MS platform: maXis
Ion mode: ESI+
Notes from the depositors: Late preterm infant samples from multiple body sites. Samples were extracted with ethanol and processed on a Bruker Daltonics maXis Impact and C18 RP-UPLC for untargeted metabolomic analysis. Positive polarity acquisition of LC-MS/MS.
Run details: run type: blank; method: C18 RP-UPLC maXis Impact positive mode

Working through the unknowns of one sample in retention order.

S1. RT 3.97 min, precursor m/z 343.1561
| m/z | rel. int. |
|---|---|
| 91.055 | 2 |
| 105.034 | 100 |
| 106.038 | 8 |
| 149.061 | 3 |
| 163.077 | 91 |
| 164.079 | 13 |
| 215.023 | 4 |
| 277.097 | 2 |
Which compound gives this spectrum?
Tentatively Di(propylene glycol) dibenzoate, CC(COCC(C)OC(=O)c1ccccc1)OC(=O)c1ccccc1 (C20H22O5, [M+H]+). Likely class: Benzene and substituted derivatives.
Ranked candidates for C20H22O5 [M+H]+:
  Di(propylene glycol) dibenzoate, CC(COCC(C)OC(=O)c1ccccc1)OC(=O)c1ccccc1, p=0.61
  2-(2-benzoyloxypropoxy)propyl benzoate, CC(COC(=O)c1ccccc1)OCC(C)OC(=O)c1ccccc1, p=0.11
  3-(3-benzoyloxypropoxy)propyl benzoate, O=C(OCCCOCCCOC(=O)c1ccccc1)c1ccccc1, p=0.10
  2-(1-benzoyloxypropan-2-yloxy)propyl benzoate, CC(COC(=O)c1ccccc1)OC(C)COC(=O)c1ccccc1, p=0.09
  not listed, p=0.09
Fragment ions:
  105.034 = C7H5O+
  163.077 = C10H11O2+ loss of C10H12O3

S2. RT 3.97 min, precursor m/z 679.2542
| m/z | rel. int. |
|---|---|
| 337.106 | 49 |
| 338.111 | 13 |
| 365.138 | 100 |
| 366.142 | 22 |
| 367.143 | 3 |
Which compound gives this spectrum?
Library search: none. Tentative formulas, best first: C40H39O10+ (score 0.16, explains 100%).

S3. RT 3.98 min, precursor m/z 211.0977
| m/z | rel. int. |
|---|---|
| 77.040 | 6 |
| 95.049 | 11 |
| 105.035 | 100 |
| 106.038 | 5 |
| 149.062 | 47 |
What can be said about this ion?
Likely 2-(2-Hydroxyethoxy)ethyl benzoate, O=C(OCCOCCO)c1ccccc1 (C11H14O4, [M+H]+). Likely class: Benzene and substituted derivatives.
Ranked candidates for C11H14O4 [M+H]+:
  2-(2-Hydroxyethoxy)ethyl benzoate, O=C(OCCOCCO)c1ccccc1, p=0.75
  not listed, p=0.25
Fragment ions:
  77.040 = C6H5+ phenyl
  95.049 = C6H7O+ loss of C5H8O3
  105.035 = C7H5O+ benzoyl
  149.062 = C9H9O2+ (piece *CCOC(=O)c1ccccc1)

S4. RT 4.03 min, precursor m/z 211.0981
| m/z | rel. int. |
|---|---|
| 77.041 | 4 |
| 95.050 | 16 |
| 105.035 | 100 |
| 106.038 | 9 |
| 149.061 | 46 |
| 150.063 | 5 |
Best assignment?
Likely 2-(2-Hydroxyethoxy)ethyl benzoate, O=C(OCCOCCO)c1ccccc1 (C11H14O4, [M+H]+). Likely class: Benzene and substituted derivatives.
Ranked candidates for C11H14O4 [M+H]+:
  2-(2-Hydroxyethoxy)ethyl benzoate, O=C(OCCOCCO)c1ccccc1, p=0.75
  not listed, p=0.25
Fragment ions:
  95.050 = C6H7O+ loss of C5H8O3
  105.035 = C7H5O+ benzoyl
  149.061 = C9H9O2+ (piece *CCOC(=O)c1ccccc1)

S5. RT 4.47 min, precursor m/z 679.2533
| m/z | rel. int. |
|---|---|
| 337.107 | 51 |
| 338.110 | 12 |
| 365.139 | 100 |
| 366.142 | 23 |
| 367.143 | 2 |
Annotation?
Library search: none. Tentative formulas, best first: C40H39O10+ (score 0.16, explains 100%).

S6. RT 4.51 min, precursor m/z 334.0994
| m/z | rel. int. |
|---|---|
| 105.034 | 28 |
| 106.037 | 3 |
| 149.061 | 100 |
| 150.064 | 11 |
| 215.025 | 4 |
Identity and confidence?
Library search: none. No formula scored well.

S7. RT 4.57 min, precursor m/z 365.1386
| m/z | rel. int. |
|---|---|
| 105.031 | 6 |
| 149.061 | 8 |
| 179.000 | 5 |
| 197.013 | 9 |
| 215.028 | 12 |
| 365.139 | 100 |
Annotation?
Ion formula probably C20H22NaO5+. A better scan would help confirm this.

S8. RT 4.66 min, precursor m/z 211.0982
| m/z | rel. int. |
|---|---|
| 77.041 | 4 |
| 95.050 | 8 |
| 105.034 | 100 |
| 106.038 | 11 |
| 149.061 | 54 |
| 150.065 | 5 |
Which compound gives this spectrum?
Likely 2-(2-Hydroxyethoxy)ethyl benzoate, O=C(OCCOCCO)c1ccccc1 (C11H14O4, [M+H]+). Likely class: Benzene and substituted derivatives.
Ranked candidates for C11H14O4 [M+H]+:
  2-(2-Hydroxyethoxy)ethyl benzoate, O=C(OCCOCCO)c1ccccc1, p=0.75
  not listed, p=0.25
Fragment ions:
  77.041 = C6H5+ phenyl
  95.050 = C6H7O+ loss of C5H8O3
  105.034 = C7H5O+ benzoyl
  149.061 = C9H9O2+ (piece *CCOC(=O)c1ccccc1)

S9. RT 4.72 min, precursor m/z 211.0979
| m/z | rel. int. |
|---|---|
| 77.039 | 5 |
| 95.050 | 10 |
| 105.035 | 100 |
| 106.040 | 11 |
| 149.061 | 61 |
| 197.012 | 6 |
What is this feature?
Likely 2-(2-Hydroxyethoxy)ethyl benzoate, O=C(OCCOCCO)c1ccccc1 (C11H14O4, [M+H]+). Likely class: Benzene and substituted derivatives.
Ranked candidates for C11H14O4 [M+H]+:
  2-(2-Hydroxyethoxy)ethyl benzoate, O=C(OCCOCCO)c1ccccc1, p=0.75
  not listed, p=0.25
Fragment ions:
  77.039 = C6H5+ phenyl
  95.050 = C6H7O+ loss of C5H8O3
  105.035 = C7H5O+ benzoyl
  149.061 = C9H9O2+ (piece *CCOC(=O)c1ccccc1)

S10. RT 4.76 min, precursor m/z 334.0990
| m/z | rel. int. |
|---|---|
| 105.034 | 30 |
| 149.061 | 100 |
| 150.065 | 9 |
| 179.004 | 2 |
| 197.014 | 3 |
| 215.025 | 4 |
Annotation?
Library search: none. No formula scored well.

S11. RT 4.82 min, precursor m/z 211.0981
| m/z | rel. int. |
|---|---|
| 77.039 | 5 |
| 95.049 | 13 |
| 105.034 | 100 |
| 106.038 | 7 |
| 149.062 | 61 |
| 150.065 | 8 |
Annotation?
Likely 2-(2-Hydroxyethoxy)ethyl benzoate, O=C(OCCOCCO)c1ccccc1 (C11H14O4, [M+H]+). Likely class: Benzene and substituted derivatives.
Ranked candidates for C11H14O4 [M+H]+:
  2-(2-Hydroxyethoxy)ethyl benzoate, O=C(OCCOCCO)c1ccccc1, p=0.76
  not listed, p=0.24
Fragment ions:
  77.039 = C6H5+ phenyl
  95.049 = C6H7O+ loss of C5H8O3
  105.034 = C7H5O+ benzoyl
  149.062 = C9H9O2+ (piece *CCOC(=O)c1ccccc1)

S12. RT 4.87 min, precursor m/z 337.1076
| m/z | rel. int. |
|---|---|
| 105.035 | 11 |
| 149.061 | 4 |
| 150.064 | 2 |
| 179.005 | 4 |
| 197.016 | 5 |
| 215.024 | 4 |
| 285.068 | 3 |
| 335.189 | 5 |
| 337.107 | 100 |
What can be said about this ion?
Ion formula probably C18H18NaO5+. A better scan would help confirm this.

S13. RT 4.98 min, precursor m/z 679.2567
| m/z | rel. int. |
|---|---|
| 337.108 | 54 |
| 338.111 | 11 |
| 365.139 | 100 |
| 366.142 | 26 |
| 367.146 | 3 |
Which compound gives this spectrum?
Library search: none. Tentative formulas, best first: C33H43O15+ (score 0.28, explains 100%).

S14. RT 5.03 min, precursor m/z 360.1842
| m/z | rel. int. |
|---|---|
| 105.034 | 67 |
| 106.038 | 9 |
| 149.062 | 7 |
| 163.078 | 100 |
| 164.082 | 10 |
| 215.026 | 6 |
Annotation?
Tentatively Di(propylene glycol) dibenzoate, CC(COCC(C)OC(=O)c1ccccc1)OC(=O)c1ccccc1 (C20H22O5, [M+NH4]+). Likely class: Benzene and substituted derivatives.
Ranked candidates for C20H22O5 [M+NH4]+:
  Di(propylene glycol) dibenzoate, CC(COCC(C)OC(=O)c1ccccc1)OC(=O)c1ccccc1, p=0.63
  2-(2-benzoyloxypropoxy)propyl benzoate, CC(COC(=O)c1ccccc1)OCC(C)OC(=O)c1ccccc1, p=0.14
  2-(1-benzoyloxypropan-2-yloxy)propyl benzoate, CC(COC(=O)c1ccccc1)OC(C)COC(=O)c1ccccc1, p=0.06
  3-(3-benzoyloxypropoxy)propyl benzoate, O=C(OCCCOCCCOC(=O)c1ccccc1)c1ccccc1, p=0.04
  not listed, p=0.13
Fragment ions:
  105.034 = C7H5O+
  149.062 = C9H9O2+
  163.078 = C10H11O2+ loss of C10H15NO3

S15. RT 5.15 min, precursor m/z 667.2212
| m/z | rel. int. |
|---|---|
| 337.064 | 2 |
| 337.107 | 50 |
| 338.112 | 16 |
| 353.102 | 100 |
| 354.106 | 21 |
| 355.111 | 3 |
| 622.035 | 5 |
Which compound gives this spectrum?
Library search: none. Tentative formulas, best first: C31H39O16+ (score 0.39, explains 93%); C38H35O11+ (score 0.14, explains 93%).

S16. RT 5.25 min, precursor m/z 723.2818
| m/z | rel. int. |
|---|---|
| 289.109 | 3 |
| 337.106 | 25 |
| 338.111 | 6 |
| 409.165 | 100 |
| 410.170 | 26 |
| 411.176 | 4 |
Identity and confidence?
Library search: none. Tentative formulas, best first: C42H43O11+ (score 0.17, explains 100%).

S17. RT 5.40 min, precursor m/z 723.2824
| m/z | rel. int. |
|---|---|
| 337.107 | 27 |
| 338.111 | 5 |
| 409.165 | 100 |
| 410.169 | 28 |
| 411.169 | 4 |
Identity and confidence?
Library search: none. Tentative formulas, best first: C35H47O16+ (score 0.22, explains 100%); C42H43O11+ (score 0.11, explains 100%); C33H48NaO16+ (score 0.08, explains 100%).

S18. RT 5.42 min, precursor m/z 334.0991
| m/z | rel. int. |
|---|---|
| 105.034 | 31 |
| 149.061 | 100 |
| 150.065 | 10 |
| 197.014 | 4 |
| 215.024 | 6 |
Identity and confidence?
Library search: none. No formula scored well.

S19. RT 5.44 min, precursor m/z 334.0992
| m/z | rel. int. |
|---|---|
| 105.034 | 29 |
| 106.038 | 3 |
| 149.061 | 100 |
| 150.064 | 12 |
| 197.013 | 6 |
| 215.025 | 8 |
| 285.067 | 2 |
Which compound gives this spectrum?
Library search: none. No formula scored well.

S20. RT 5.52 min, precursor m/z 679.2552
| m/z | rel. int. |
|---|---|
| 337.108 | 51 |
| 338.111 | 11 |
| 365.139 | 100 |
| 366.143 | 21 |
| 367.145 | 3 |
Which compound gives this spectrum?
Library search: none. Tentative formulas, best first: C40H39O10+ (score 0.17, explains 100%).

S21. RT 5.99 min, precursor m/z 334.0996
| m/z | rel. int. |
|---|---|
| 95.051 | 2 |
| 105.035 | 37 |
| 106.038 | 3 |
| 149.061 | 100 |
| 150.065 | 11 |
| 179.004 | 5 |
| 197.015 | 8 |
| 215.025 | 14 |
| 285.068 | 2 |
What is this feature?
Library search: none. No formula scored well.

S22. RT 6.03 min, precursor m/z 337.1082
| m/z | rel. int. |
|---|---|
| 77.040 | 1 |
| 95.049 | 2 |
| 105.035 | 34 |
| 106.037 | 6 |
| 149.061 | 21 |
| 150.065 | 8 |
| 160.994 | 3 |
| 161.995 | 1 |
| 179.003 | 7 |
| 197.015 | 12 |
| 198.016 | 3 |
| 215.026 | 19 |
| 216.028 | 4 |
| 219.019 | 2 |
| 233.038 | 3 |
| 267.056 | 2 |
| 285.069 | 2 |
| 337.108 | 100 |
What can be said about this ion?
Likely Diethylene glycol dibenzoate, O=C(OCCOCCOC(=O)c1ccccc1)c1ccccc1 (C18H18O5, [M+Na]+).
Ranked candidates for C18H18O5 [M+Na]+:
  Diethylene glycol dibenzoate, O=C(OCCOCCOC(=O)c1ccccc1)c1ccccc1, p=0.88
  not listed, p=0.12
Fragment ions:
  95.049 = C6H7O+
  105.035 = C7H5O+ benzoyl
  149.061 = C9H9O2+ (piece *CCOC(=O)c1ccccc1)
  337.108 = C18H18NaO5+ (precursor)

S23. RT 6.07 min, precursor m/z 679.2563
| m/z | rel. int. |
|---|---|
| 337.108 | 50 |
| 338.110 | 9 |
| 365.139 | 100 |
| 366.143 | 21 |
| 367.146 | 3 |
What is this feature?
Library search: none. Tentative formulas, best first: C40H39O10+ (score 0.14, explains 96%).

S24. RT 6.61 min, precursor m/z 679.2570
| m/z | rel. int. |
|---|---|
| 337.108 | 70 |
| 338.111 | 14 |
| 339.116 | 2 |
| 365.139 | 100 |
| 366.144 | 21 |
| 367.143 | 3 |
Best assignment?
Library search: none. Tentative formulas, best first: C33H43O15+ (score 0.30, explains 100%); C40H39O10+ (score 0.12, explains 100%).

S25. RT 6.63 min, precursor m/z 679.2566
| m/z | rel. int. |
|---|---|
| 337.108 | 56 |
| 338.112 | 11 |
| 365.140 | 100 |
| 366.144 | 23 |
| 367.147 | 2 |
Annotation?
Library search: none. Tentative formulas, best first: C33H43O15+ (score 0.27, explains 100%); C40H39O10+ (score 0.08, explains 100%).
